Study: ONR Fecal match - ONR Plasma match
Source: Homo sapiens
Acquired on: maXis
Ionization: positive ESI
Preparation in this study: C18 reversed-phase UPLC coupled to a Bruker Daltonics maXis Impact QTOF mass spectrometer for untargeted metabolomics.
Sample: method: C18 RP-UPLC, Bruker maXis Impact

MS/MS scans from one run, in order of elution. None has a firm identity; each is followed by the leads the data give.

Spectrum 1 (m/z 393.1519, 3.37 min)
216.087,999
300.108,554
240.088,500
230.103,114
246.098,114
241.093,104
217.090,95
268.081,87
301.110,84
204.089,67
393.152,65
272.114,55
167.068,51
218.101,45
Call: [M+H]+ of C16H20N6O6; best candidate, uncertain: COC(=O)NC(C(=O)OC)C(O)Cc1c(C)nc2n(C)c3nc[nH]c3c(=O)n12. Class: Carboxylic acids and derivatives.
Candidates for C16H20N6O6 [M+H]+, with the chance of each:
COC(=O)NC(C(=O)OC)C(O)Cc1c(C)nc2n(C)c3nc[nH]c3c(=O)n12, p=0.65
COC(=O)NC(CC(O)c1c(C)nc2n(C)c3nc[nH]c3c(=O)n12)C(=O)OC (in silico), p=0.03
none of these, p=0.32
Annotated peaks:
m/z 300.108 C14H14N5O3+ (C2H7NO3 lost)
m/z 393.152 C16H21N6O6+ precursor

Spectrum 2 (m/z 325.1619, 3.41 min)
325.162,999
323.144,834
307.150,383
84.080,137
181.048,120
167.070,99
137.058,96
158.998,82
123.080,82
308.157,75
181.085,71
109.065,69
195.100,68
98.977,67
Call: Mass differences fit H2O to 307.150. Candidate ion formulas, none certain: C12H25N2O8+ 0.70. Top candidate: [M+H]+ of C12H24N2O8. Under C12H25N2O8+: main product ions: 307.150 C12H23N2O7+, 181.085 C10H13O3+, 181.048 C9H9O4+, 167.070 C9H11O3+, 137.058 C8H9O2+, 123.080 C8H11O+, 109.065 C7H9O+, 84.080 C5H10N+.

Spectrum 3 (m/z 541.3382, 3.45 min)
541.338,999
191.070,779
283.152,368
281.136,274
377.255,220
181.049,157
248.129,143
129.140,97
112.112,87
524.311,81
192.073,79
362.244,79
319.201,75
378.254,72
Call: C30H45N4O5+; most likely C30H44N4O5 as [M+H]+. No structure assigned.
Annotated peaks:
m/z 112.112 C7H14N+
m/z 129.140 C7H17N2+
m/z 191.070 C11H11O3+
m/z 248.129 C14H18NO3+
m/z 362.244 C20H32N3O3+ (C10H13NO2 lost)
m/z 377.255 C20H33N4O3+ (C10H12O2 lost)
m/z 378.254 C24H32N3O+ (C6H13NO4 lost)
m/z 524.311 C30H42N3O5+ (NH3 lost)
m/z 541.338 C30H45N4O5+ precursor

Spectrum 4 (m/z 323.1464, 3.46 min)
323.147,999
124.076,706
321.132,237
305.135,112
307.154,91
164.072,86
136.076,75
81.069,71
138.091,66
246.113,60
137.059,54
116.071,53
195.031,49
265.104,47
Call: Tentative composition C15H24NaO6+. A better scan would help confirm this.

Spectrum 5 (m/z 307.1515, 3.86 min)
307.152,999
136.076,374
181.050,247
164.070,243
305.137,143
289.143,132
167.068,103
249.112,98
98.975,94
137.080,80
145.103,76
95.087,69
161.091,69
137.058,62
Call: Tentative composition C15H24NaO5+. A better scan would help confirm this.
Annotated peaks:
m/z 95.087 C7H11+
m/z 145.103 C11H13+ (C4H11NaO5 lost)
m/z 167.068 C7H12NaO3+ (C8H12O2 lost)
m/z 181.050 C9H9O4+ (C6H15NaO lost)
m/z 289.143 C15H22NaO4+ (H2O lost)
m/z 307.152 C15H24NaO5+ precursor

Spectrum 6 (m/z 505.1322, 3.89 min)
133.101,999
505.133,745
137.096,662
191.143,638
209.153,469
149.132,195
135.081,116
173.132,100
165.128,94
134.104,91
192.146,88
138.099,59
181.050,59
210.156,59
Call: Tentative composition C22H26NaO12+.
Candidates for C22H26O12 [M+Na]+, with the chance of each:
4-Hydroxy-2-methoxyphenol 1-O-(6-O-syringoyl)glucoside, COc1cc(O)ccc1OC1OC(COC(=O)c2cc(OC)c(O)c(OC)c2)C(O)C(O)C1O, p=0.07
COc1cc(OC2OC(COC(=O)c3cc(OC)c(O)c(OC)c3)C(O)C(O)C2O)ccc1O, p=0.04
none of these, p=0.89
Annotated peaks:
m/z 135.081 C9H11O+
m/z 165.128 C11H17O+
m/z 505.133 C22H26NaO12+ precursor

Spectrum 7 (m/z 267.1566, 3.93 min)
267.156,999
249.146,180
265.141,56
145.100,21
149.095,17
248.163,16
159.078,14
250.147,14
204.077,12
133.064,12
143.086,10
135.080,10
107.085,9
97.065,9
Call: [M+Na]+ of C13H24O4; a weak lead is Brassylic acid, O=C(O)CCCCCCCCCCCC(=O)O or something close to it. A better scan would help confirm this.
Candidates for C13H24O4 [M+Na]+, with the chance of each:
Brassylic acid, O=C(O)CCCCCCCCCCCC(=O)O, p=0.36
7-Megastigmene-3,5,6,9-tetraol, CC(O)C=CC1(O)C(C)(C)CC(O)CC1(C)O, p=0.03
none of these, p=0.61
Annotated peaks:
m/z 97.065 C6H9O+ (C7H15NaO3 lost)
m/z 135.080 C9H11O+ (C4H13NaO3 lost)
m/z 143.086 C11H11+ (C2H13NaO4 lost)
m/z 249.146 C13H22NaO3+ (H2O lost)
m/z 267.156 C13H24NaO4+ precursor

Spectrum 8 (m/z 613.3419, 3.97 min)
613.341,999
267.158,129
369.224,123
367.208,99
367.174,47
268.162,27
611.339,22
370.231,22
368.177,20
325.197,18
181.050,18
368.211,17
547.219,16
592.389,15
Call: Tentative composition C26H54NaO14+. Another ion of the same compound would help confirm this.

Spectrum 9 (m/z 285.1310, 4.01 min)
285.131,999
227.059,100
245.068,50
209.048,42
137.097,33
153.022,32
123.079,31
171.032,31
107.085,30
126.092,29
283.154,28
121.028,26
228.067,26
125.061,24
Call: Mass differences fit C6H10O5 to 123.079.

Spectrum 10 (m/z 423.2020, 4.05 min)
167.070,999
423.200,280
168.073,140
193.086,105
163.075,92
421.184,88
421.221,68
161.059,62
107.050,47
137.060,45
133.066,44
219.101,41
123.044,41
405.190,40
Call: [M+H]+ of C22H30O8; best candidate, uncertain: 5,5'-Dimethoxysecoisolariciresinol, COc1cc(CC(CO)C(CO)Cc2cc(OC)c(O)c(OC)c2)cc(OC)c1O. Class: Dibenzylbutane lignans.
Candidates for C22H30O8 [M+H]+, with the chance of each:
5,5'-Dimethoxysecoisolariciresinol, COc1cc(CC(CO)C(CO)Cc2cc(OC)c(O)c(OC)c2)cc(OC)c1O, p=0.53
COc1cc(CC(O)C(O)CC(O)CCc2cc(OC)c(O)c(OC)c2)ccc1O, p=0.04
none of these, p=0.43
Annotated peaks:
m/z 107.050 C7H7O+
m/z 123.044 C7H7O2+
m/z 133.066 C9H9O+
m/z 137.060 C8H9O2+
m/z 161.059 C10H9O2+
m/z 163.075 C10H11O2+
m/z 167.070 C9H11O3+
m/z 193.086 C11H13O3+
m/z 219.101 C13H15O3+
m/z 405.190 C22H29O7+ (H2O lost)
m/z 423.200 C22H31O8+ precursor

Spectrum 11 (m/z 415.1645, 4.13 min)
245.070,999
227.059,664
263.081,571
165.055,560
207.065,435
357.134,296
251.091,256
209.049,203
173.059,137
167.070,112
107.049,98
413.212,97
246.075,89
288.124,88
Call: Probably not a sample metabolite as such: calcium adduct ion, CaC18H31O8+.

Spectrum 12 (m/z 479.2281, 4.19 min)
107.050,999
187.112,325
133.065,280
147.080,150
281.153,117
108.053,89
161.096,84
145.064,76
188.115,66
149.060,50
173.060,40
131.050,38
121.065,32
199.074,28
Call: [M+H]+ of C25H34O9; a weak lead is OCC1OC(OC(CCc2ccc(O)cc2)CC(O)CCc2ccc(O)cc2)C(O)C(O)C1O or something close to it.
Candidates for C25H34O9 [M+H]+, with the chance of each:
OCC1OC(OC(CCc2ccc(O)cc2)CC(O)CCc2ccc(O)cc2)C(O)C(O)C1O, p=0.60
OCC1OC(OC(CCCCc2ccc(O)c(O)c2)CCc2ccc(O)cc2)C(O)C(O)C1O, p=0.05
none of these, p=0.35
Annotated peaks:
m/z 107.050 C7H7O+
m/z 133.065 C9H9O+
m/z 145.064 C10H9O+
m/z 147.080 C10H11O+
m/z 149.060 C9H9O2+
m/z 161.096 C11H13O+
m/z 187.112 C13H15O+
m/z 281.153 C19H21O2+ (C6H14O7 lost)

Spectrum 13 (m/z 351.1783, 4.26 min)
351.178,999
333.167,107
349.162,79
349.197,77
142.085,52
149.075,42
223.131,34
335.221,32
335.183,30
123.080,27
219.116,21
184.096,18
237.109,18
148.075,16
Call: Composition C17H28NaO6+; not identified further. A better scan would help confirm this.

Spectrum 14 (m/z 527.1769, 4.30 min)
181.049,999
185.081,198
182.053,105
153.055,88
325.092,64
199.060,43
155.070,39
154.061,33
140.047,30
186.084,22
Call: [M+H]+ of C24H30O13; a weak lead is COc1cc(C(=O)OCC2OC(Oc3cc(OC)c(OC)c(OC)c3)C(O)C(O)C2O)cc(OC)c1O or something close to it. Class: Tannins.
Candidates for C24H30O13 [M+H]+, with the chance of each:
COc1cc(C(=O)OCC2OC(Oc3cc(OC)c(OC)c(OC)c3)C(O)C(O)C2O)cc(OC)c1O, p=0.12
COc1cc(OC)c(OC2OC(COC(=O)c3cc(OC)c(O)c(OC)c3)C(O)C(O)C2O)c(OC)c1 (in silico), p=0.04
none of these, p=0.84
Annotated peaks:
m/z 153.055 C8H9O3+
m/z 181.049 C9H9O4+
m/z 185.081 C9H13O4+
m/z 199.060 C9H11O5+
m/z 325.092 C15H17O8+

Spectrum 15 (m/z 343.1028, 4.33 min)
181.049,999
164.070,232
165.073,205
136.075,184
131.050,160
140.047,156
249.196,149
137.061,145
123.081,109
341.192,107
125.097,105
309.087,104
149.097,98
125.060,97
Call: Tentative composition C15H19O9+. A better scan would help confirm this.
Annotated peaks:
m/z 123.081 C8H11O+
m/z 125.060 C7H9O2+
m/z 125.097 C8H13O+
m/z 131.050 C9H7O+
m/z 137.061 C8H9O2+
m/z 149.097 C10H13O+ (C5H6O8 lost)
m/z 181.049 C9H9O4+ (C6H10O5 lost)

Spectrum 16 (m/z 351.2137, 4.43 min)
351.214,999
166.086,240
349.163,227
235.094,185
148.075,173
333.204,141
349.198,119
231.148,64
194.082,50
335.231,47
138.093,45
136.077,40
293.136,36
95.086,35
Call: Tentative composition C20H31O5+. A better scan would help confirm this.

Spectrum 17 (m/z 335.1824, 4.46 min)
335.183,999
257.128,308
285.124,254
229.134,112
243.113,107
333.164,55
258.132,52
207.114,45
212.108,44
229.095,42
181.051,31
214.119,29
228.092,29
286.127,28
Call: Tentative composition C17H28NaO5+. A better scan would help confirm this.

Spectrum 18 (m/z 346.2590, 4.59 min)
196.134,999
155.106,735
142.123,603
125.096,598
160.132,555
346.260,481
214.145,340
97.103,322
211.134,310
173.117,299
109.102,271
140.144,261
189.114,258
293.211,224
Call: C18H36NO5+; most likely C18H35NO5 as [M+H]+. No structure assigned.
Annotated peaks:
m/z 97.103 C7H13+
m/z 109.102 C8H13+
m/z 125.096 C8H13O+
m/z 140.144 C9H18N+
m/z 142.123 C8H16NO+
m/z 155.106 C9H15O2+ (C9H21NO3 lost)
m/z 160.132 C8H18NO2+ (C10H18O3 lost)
m/z 173.117 C9H17O3+ (C9H19NO2 lost)
m/z 189.114 C9H17O4+ (C9H19NO lost)
m/z 214.145 C11H20NO3+ (C7H16O2 lost)
m/z 293.211 C18H29O3+ (2 H2O + NH3 lost)
m/z 346.260 C18H36NO5+ precursor

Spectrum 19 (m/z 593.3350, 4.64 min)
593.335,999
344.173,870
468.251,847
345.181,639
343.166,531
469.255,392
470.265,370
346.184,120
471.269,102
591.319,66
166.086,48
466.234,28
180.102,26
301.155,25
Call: C33H45N4O6+; most likely C33H44N4O6 as [M+H]+. No structure assigned. Class: Tetrapyrroles and derivatives.
Candidates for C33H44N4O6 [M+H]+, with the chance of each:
CCC1=C(C)C(=O)NC1CC1=NC(=Cc2[nH]c(CC3NC(=O)C(CC)C3C)c(C)c2CCC(=O)O)C(CCC(=O)O)=C1C (in silico), p=0.12
CCC=C(C)C(Cc1[nH]c(C=C2N=C(CC3NC(=O)C(C)=C3CC)C(C)=C2CCC(=O)O)c(CCC(=O)O)c1C)NC=O, p=0.04
none of these, p=0.84
Annotated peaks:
m/z 166.086 C9H12NO2+
m/z 593.335 C33H45N4O6+ precursor

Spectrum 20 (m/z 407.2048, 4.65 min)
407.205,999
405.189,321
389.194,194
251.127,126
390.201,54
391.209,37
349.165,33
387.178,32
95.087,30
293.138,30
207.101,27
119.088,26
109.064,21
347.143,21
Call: Tentative composition C20H32NaO7+. A better scan would help confirm this.

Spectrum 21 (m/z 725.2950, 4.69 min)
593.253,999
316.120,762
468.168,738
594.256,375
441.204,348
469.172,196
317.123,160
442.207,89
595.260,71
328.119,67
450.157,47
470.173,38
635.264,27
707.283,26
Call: Tentative composition C37H45N2O13+.
Annotated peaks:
m/z 316.120 C17H18NO5+
m/z 328.119 C18H18NO5+
m/z 593.253 C32H37N2O9+ (C5H8O4 lost)

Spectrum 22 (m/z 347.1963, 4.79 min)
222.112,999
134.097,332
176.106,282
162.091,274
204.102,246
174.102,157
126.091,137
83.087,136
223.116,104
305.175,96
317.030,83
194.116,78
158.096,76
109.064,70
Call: Fragments with one fitting formula: 83.087 C6H11+. Candidate ion formulas, none certain: C19H27N2O4+ 0.10.

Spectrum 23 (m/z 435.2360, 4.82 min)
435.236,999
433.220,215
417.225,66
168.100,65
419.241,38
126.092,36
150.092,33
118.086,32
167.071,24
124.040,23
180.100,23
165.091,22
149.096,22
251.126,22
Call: Tentative composition C22H36NaO7+. A better scan would help confirm this.

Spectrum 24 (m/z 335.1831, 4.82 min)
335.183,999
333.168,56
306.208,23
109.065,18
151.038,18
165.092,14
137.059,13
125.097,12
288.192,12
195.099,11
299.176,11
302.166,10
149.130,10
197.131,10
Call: Tentative composition C17H28NaO5+. A better scan would help confirm this.
Annotated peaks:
m/z 125.097 C8H13O+
m/z 165.092 C10H13O2+ (C7H15NaO3 lost)
m/z 195.099 C9H16NaO3+ (C8H12O2 lost)
m/z 335.183 C17H28NaO5+ precursor

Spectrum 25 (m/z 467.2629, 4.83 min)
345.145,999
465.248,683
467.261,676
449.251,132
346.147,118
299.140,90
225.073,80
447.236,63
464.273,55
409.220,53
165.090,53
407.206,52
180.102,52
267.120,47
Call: Mass differences fit H2O to 449.251.

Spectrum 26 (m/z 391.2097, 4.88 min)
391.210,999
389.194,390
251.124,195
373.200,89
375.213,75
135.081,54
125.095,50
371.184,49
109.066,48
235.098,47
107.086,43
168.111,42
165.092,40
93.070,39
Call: Tentative composition C20H32NaO6+. A better scan would help confirm this.
Candidates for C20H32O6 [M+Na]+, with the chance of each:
COC(=O)C(C)C1CCC(C)(C=CC(=O)C(C)(C)CCCC(C)=O)OO1, p=0.04
CC(CCCC1(C)OCC2(CC(=O)O)CCC1O2)C(=O)C=CC(C)(C)O, p=0.04
Picronolide, CCC1OC(=O)C(C)C(=O)C(C)C(O)C(C)CC(C)C(=O)C=CC1(C)O, p=0.04
Platenolide A, CCC1CC(C)C(=O)C=CC=CCC(C)OC(=O)CC(O)C(OC)C1O, p=0.03
none of these, p=0.85
Annotated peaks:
m/z 93.070 C7H9+
m/z 107.086 C8H11+
m/z 109.066 C7H9O+
m/z 135.081 C9H11O+
m/z 165.092 C10H13O2+
m/z 235.098 C13H15O4+ (C7H17NaO2 lost)
m/z 251.124 C12H20NaO4+ (C8H12O2 lost)
m/z 373.200 C20H30NaO5+ (H2O lost)
m/z 391.210 C20H32NaO6+ precursor

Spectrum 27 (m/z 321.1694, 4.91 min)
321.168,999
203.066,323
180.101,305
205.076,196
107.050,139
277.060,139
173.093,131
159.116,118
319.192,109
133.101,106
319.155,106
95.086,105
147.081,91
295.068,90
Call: Mass differences fit C6H10O5 to 159.116.

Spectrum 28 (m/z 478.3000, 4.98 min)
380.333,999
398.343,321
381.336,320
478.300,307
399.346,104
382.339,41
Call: Tentative composition C27H44NO4S+. Class: Steroids and steroid derivatives.
Annotated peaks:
m/z 380.333 C27H42N+ (H2O4S lost)
m/z 398.343 C27H44NO+ (SO3 lost)
m/z 478.300 C27H44NO4S+ precursor

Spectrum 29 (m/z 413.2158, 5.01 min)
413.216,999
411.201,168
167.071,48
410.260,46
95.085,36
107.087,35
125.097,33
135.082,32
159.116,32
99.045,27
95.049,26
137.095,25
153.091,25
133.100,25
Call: Fragments with one fitting formula: 107.087 C8H11+. Candidate ion formulas, none certain: C21H33O8+ 0.15; C28H29O3+ 0.11.
